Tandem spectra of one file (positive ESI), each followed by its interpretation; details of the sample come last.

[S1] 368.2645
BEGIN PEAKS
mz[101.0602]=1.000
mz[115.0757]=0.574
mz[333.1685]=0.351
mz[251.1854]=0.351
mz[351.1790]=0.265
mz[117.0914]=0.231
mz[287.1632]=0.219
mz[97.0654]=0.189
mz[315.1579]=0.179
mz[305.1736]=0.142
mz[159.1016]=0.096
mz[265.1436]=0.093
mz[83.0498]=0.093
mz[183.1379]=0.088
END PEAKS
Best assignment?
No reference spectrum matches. Formula: undetermined. Low-mass fragments fit 117.0914 C6H13O2+, 115.0757 C6H11O2+, 101.0602 C5H9O2+, 97.0654 C6H9O+, 83.0498 C5H7O+. Eluted at 6.9 min.

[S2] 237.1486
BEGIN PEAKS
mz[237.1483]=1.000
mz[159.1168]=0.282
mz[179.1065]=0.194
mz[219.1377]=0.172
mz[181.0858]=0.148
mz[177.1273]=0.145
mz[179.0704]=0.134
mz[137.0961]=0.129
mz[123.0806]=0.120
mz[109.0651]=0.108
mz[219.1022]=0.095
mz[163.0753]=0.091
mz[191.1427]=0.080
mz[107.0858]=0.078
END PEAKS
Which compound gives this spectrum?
Likely formula C14H20O3 ([M+H]+, ion C14H21O3+). Eluted at 6.7 min.
Peaks: 107.0858 C8H11+ loss of C6H10O3 | 109.0651 C7H9O+ loss of C7H12O2 | 137.0961 C9H13O+ loss of C5H8O2 | 159.1168 C12H15+ loss of C2H6O3 | 163.0753 C10H11O2+ loss of C4H10O | 177.1273 C12H17O+ loss of C2H4O2 | 179.0704 C10H11O3+ loss of C4H10 | 179.1065 C11H15O2+ loss of C3H6O | 181.0858 C10H13O3+ loss of C4H8 | 191.1427 C13H19O+ loss of CH2O2 | 219.1377 C14H19O2+ loss of H2O | 237.1483 C14H21O3+ precursor

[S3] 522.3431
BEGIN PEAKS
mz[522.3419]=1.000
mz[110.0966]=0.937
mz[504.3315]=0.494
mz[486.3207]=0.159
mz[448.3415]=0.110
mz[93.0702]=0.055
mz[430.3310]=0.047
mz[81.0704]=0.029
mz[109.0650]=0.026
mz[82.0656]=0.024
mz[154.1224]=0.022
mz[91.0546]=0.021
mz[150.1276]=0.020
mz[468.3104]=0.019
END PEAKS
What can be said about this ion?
Likely formula C29H47NO7 ([M+H]+, ion C29H48NO7+). Eluted at 6.7 min.
Peaks: 93.0702 C7H9+ | 110.0966 C7H12N+ | 522.3419 C29H48NO7+ precursor

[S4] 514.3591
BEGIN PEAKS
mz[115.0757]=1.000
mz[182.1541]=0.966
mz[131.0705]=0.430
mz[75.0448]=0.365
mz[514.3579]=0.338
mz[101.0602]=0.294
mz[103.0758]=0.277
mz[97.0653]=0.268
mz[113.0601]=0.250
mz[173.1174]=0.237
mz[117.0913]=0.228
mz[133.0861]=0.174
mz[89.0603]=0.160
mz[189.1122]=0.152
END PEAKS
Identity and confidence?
Best ion formula, uncertain: C24H52NO10+. Eluted at 6.6 min.
Peaks: 75.0448 C3H7O2+ | 89.0603 C4H9O2+ | 97.0653 C6H9O+ | 101.0602 C5H9O2+ | 103.0758 C5H11O2+ | 113.0601 C6H9O2+ | 115.0757 C6H11O2+ | 117.0913 C6H13O2+ | 131.0705 C6H11O3+ | 133.0861 C6H13O3+ | 173.1174 C9H17O3+ | 182.1541 C11H20NO+ | 189.1122 C9H17O4+ | 514.3579 C24H52NO10+ precursor

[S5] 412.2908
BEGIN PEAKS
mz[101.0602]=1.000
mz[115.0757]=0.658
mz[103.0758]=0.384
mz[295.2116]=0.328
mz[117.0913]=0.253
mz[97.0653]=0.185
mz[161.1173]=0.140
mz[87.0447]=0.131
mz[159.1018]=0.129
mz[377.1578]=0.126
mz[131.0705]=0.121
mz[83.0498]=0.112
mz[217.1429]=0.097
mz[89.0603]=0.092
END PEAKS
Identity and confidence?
Likely formula C19H38O8 ([M+NH4]+, ion C19H42NO8+). Eluted at 6.9 min.
Peaks: 83.0498 C5H7O+ | 87.0447 C4H7O2+ | 89.0603 C4H9O2+ | 97.0653 C6H9O+ | 101.0602 C5H9O2+ | 103.0758 C5H11O2+ | 115.0757 C6H11O2+ | 117.0913 C6H13O2+ | 131.0705 C6H11O3+ | 159.1018 C8H15O3+ | 161.1173 C8H17O3+ | 295.2116 C14H31O6+ loss of C5H11NO2

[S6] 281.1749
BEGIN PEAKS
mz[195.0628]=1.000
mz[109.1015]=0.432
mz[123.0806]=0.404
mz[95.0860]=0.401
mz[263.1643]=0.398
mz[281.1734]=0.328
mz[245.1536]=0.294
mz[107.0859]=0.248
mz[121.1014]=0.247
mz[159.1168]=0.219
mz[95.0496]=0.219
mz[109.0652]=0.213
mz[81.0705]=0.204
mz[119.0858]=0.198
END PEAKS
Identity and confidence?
Ion formula C16H25O4+; adduct and structure open. Eluted at 7.0 min.
Peaks: 81.0705 C6H9+ | 95.0496 C6H7O+ loss of C10H18O3 | 95.0860 C7H11+ loss of C9H14O4 | 107.0859 C8H11+ loss of C8H14O4 | 109.0652 C7H9O+ loss of C9H16O3 | 109.1015 C8H13+ loss of C8H12O4 | 119.0858 C9H11+ loss of C7H14O4 | 159.1168 C12H15+ loss of C4H10O4 | 245.1536 C16H21O2+ loss of 2 H2O | 263.1643 C16H23O3+ loss of H2O | 281.1734 C16H25O4+ precursor

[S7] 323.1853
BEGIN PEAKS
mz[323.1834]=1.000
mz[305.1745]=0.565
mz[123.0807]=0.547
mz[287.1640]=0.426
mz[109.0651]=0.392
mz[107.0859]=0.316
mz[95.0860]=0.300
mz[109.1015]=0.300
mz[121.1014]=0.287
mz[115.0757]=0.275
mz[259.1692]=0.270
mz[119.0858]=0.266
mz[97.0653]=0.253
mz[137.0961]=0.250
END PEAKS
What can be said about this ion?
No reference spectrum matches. Formula: undetermined. Neutral losses: H2O to 305.1745, 2 H2O to 287.1640, CH2O2 + H2O to 259.1692. Low-mass fragments fit 137.0961 C9H13O+, 119.0858 C9H11+, 115.0757 C6H11O2+, 109.1015 C8H13+, 109.0651 C7H9O+, 107.0859 C8H11+, 97.0653 C6H9O+, 95.0860 C7H11+. Eluted at 6.9 min.

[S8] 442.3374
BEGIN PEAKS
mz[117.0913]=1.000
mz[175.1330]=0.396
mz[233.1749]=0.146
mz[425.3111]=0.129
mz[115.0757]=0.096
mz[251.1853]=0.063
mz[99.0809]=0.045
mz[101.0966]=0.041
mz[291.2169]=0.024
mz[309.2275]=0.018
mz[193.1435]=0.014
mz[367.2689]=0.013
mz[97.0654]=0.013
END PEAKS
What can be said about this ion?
Likely PPG (7), CC(O)COC(C)COC(C)COC(C)COC(C)COC(C)COC(C)CO (C21H44O8, [M+NH4]+). Likely class: Organooxygen compounds. Eluted at 7.1 min.
Chance of each structure for C21H44O8 [M+NH4]+: PPG (7), CC(O)COC(C)COC(C)COC(C)COC(C)COC(C)COC(C)CO, p=76% | CC(O)COCC(C)OCC(C)OCC(C)OCC(C)OCC(C)OCC(C)O, p=4% | something else, p=20%
Peaks: 99.0809 C6H11O+ | 101.0966 C6H13O+ | 115.0757 C6H11O2+ | 117.0913 C6H13O2+ | 175.1330 C9H19O3+ | 233.1749 C12H25O4+ | 251.1853 C12H27O5+ loss of C9H21NO3 | 425.3111 C21H45O8+ loss of NH3

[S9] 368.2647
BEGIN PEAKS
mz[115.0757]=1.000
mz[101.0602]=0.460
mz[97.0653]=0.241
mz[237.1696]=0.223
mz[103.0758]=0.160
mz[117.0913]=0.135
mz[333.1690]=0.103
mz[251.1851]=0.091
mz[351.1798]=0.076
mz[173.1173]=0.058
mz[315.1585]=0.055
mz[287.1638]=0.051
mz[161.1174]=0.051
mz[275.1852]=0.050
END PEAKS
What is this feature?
Likely formula C17H34O7 ([M+NH4]+, ion C17H38NO7+). Eluted at 6.7 min.
Peaks: 97.0653 C6H9O+ | 101.0602 C5H9O2+ | 103.0758 C5H11O2+ | 115.0757 C6H11O2+ | 117.0913 C6H13O2+ | 161.1174 C8H17O3+ | 173.1173 C9H17O3+ loss of C8H21NO4 | 237.1696 C11H25O5+ loss of C6H13NO2 | 275.1852 C14H27O5+ loss of C3H11NO2

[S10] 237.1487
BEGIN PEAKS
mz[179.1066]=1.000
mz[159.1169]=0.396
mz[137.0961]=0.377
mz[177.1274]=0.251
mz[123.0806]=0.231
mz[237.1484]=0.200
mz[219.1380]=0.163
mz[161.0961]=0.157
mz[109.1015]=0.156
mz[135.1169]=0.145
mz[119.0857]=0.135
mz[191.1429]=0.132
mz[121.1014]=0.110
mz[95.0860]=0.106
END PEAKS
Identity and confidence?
Likely formula C14H20O3 ([M+H]+, ion C14H21O3+). Eluted at 6.9 min.
Chance of each structure for C14H20O3 [M+H]+: CC(=O)C=C(C)C12OOC(C=C1C)CC2(C)C, p=39% | CC(=O)C=C(C)C12OC1(C)C1OC1CC2(C)C, p=7% | CC(=O)C=CC12OC1(C)C1(CCC2(C)C)CO1, p=5% | something else, p=49%
Peaks: 95.0860 C7H11+ loss of C7H10O3 | 109.1015 C8H13+ loss of C6H8O3 | 119.0857 C9H11+ loss of C5H10O3 | 135.1169 C10H15+ loss of C4H6O3 | 137.0961 C9H13O+ loss of C5H8O2 | 159.1169 C12H15+ loss of C2H6O3 | 161.0961 C11H13O+ loss of C3H8O2 | 177.1274 C12H17O+ loss of C2H4O2 | 179.1066 C11H15O2+ loss of C3H6O | 191.1429 C13H19O+ loss of CH2O2 | 219.1380 C14H19O2+ loss of H2O | 237.1484 C14H21O3+ precursor

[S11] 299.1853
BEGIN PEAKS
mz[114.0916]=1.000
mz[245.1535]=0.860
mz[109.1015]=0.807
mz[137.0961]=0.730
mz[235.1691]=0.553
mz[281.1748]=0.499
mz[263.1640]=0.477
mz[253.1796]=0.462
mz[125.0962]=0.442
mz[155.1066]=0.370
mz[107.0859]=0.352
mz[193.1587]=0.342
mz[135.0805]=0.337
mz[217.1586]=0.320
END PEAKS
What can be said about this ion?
Ion formula C16H27O5+; adduct and structure open. Eluted at 7.2 min.
Peaks: 107.0859 C8H11+ loss of C8H16O5 | 109.1015 C8H13+ loss of C8H14O5 | 125.0962 C8H13O+ loss of C8H14O4 | 135.0805 C9H11O+ loss of C7H16O4 | 137.0961 C9H13O+ loss of C7H14O4 | 155.1066 C9H15O2+ loss of C7H12O3 | 193.1587 C13H21O+ loss of C3H6O4 | 217.1586 C15H21O+ loss of CH6O4 | 235.1691 C15H23O2+ loss of CH2O2 + H2O | 245.1535 C16H21O2+ loss of 3 H2O | 281.1748 C16H25O4+ loss of H2O

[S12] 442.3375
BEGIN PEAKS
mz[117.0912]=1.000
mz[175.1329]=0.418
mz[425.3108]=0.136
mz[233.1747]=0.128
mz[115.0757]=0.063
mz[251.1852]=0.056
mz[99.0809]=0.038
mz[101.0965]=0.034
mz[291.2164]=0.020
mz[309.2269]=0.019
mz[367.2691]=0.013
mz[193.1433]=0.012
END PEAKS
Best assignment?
Likely PPG (7), CC(O)COC(C)COC(C)COC(C)COC(C)COC(C)COC(C)CO (C21H44O8, [M+NH4]+). Eluted at 7.0 min.
Chance of each structure for C21H44O8 [M+NH4]+: PPG (7), CC(O)COC(C)COC(C)COC(C)COC(C)COC(C)COC(C)CO, p=76% | CC(O)COCC(C)OCC(C)OCC(C)OCC(C)OCC(C)OCC(C)O, p=4% | something else, p=20%
Peaks: 115.0757 C6H11O2+ | 117.0912 C6H13O2+ | 175.1329 C9H19O3+ | 233.1747 C12H25O4+ | 251.1852 C12H27O5+ loss of C9H21NO3

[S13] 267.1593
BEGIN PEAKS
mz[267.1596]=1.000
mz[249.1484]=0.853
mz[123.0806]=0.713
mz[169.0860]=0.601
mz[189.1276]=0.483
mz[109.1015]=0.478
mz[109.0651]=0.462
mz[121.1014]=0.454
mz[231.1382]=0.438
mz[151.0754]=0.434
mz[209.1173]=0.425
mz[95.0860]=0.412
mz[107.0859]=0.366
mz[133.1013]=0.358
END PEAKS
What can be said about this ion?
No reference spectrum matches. Formula: undetermined. Neutral losses: H2O to 249.1484, 2 H2O to 231.1382. Low-mass fragments fit 133.1013 C10H13+, 109.1015 C8H13+, 109.0651 C7H9O+, 107.0859 C8H11+, 95.0860 C7H11+. Eluted at 6.9 min.

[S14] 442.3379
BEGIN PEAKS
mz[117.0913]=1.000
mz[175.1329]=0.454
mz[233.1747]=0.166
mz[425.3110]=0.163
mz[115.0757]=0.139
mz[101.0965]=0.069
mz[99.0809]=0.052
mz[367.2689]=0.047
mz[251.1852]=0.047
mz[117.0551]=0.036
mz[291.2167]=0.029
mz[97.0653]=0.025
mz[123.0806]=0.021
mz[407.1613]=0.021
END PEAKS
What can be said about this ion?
Likely PPG (7), CC(O)COC(C)COC(C)COC(C)COC(C)COC(C)COC(C)CO (C21H44O8, [M+NH4]+). Likely class: Organooxygen compounds. Eluted at 6.9 min.
Chance of each structure for C21H44O8 [M+NH4]+: PPG (7), CC(O)COC(C)COC(C)COC(C)COC(C)COC(C)COC(C)CO, p=75% | CC(O)COCC(C)OCC(C)OCC(C)OCC(C)OCC(C)OCC(C)O, p=4% | something else, p=21%
Peaks: 99.0809 C6H11O+ | 101.0965 C6H13O+ | 115.0757 C6H11O2+ | 117.0913 C6H13O2+ | 175.1329 C9H19O3+ | 233.1747 C12H25O4+ | 251.1852 C12H27O5+ loss of C9H21NO3 | 425.3110 C21H45O8+ loss of NH3

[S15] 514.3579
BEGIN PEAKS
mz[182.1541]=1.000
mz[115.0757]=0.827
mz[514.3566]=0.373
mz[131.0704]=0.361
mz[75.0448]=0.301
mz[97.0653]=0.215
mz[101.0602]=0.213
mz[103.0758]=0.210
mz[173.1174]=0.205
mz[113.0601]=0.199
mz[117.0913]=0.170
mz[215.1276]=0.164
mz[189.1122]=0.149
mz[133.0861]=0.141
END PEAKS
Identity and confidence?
Best ion formula, uncertain: C24H52NO10+. Eluted at 6.6 min.
Peaks: 75.0448 C3H7O2+ | 97.0653 C6H9O+ | 101.0602 C5H9O2+ | 103.0758 C5H11O2+ | 113.0601 C6H9O2+ | 115.0757 C6H11O2+ | 117.0913 C6H13O2+ | 131.0704 C6H11O3+ | 133.0861 C6H13O3+ | 173.1174 C9H17O3+ | 182.1541 C11H20NO+ | 189.1122 C9H17O4+ | 215.1276 C11H19O4+ | 514.3566 C24H52NO10+ precursor

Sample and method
Source given for the study: Bacillariophyta
MS platform: Q Exactive
Preparation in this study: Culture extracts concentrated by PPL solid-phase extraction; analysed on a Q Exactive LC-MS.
Study design: The design appears to include several culture groups (coded 1, 2 and C) with blanks and a pooled QC.
Run details: extract: PPL solid-phase extraction
Dataset: Non-targeted metabolomics of diatom culture extracts
Keywords: Diatom, Exometabolome, Environmental Metabolomics
Repository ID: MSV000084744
